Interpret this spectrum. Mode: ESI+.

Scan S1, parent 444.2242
81.0341 21 C5H5O+
81.0707 31 C6H9+
85.0290 21 C4H5O2+
86.0973 79 C5H12N+
88.0400 18 C3H6NO2+
89.0602 16
105.0706 25 C8H9+
109.0659 17 C7H9O+
110.0736 16
119.0502 24 C8H7O+
120.0822 23
121.1024 17
123.0818 28
127.0406 20
131.0868 21
134.0460 27
137.0973 20
138.0925 17
145.0296 31
146.0615 29
147.0442 156 C9H7O2+
162.0569 15
177.0546 113 C10H9O3+
204.1040 27
259.1476 28 C20H19+
275.2050 66
293.2146 58 C21H27N+•
444.2263 999 C25H31N3NaO3+ (precursor)
Result: Ion C25H31N3NaO3+, likely [M+Na]+ of C25H31N3O3; structure open. This ion alone may not settle the call. Confidence 0.77. tR 3.0 min.

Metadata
Source: Zea mays
Acquired on: Q-Exactive
Preparation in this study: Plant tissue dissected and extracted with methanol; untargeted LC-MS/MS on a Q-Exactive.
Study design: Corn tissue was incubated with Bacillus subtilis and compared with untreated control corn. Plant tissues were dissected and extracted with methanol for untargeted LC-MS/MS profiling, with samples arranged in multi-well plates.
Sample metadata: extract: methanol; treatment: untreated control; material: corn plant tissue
Project: Corn-Bacillus Interaction V
